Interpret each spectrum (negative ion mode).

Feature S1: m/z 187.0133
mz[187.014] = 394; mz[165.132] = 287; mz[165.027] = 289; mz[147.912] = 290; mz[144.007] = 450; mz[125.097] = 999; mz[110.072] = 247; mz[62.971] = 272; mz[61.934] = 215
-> Losses from the precursor: HNCO to 144.007. Elutes at 601 s. Collision energy 30.

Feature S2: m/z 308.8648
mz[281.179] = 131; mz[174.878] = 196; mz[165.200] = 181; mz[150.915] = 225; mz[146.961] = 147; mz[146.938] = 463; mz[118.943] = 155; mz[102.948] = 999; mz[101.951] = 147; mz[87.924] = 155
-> Reads as inorganic or metal-containing ion. Estimated probability 0.65. Elutes at 411 s. Collision energy 30.

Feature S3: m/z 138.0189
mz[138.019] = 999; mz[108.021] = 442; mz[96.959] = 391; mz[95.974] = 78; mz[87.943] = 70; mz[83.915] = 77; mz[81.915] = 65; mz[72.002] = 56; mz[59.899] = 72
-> Reads as inorganic or metal-containing ion. Estimated probability 0.65. The spectrum may be mixed. Elutes at 596 s. Collision energy 30.

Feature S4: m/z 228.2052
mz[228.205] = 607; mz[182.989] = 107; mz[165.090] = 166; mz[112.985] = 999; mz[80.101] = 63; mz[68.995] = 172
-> Best ion formula, uncertain: C14H27O2-. What was isolated is the M+1 isotope of that ion. The spectrum may be mixed. Elutes at 600 s. Collision energy 30.

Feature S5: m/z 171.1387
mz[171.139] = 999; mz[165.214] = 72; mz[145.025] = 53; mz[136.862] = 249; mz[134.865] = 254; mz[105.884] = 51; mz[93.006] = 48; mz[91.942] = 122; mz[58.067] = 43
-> Best ion formula, uncertain: C10H19O2-. This scan alone may not settle the call. Elutes at 828 s. Collision energy 30.

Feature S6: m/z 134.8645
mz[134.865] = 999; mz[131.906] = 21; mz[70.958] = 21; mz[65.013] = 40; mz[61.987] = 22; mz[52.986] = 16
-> Reads as inorganic or metal-containing ion. Estimated probability 0.65. Elutes at 533 s. Collision energy 30.

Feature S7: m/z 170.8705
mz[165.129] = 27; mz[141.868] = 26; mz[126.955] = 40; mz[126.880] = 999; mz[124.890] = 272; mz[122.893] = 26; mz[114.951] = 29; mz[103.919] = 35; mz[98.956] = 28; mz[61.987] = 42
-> Reads as inorganic or metal-containing ion. Estimated probability 0.80. The spectrum may be mixed. Elutes at 18 s. Collision energy 30.

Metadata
Organism: Homo sapiens
Mass spectrometer: Thermo Q Exactive Orbitrap
Strain: 5637 bladder cancer cell line
Material: cultured cells
Time: 24 h
Method: negative mode, reversed phase
Sample: treatment: Hypoxia plus glucose restriction; sample source: 5637 cells
Project: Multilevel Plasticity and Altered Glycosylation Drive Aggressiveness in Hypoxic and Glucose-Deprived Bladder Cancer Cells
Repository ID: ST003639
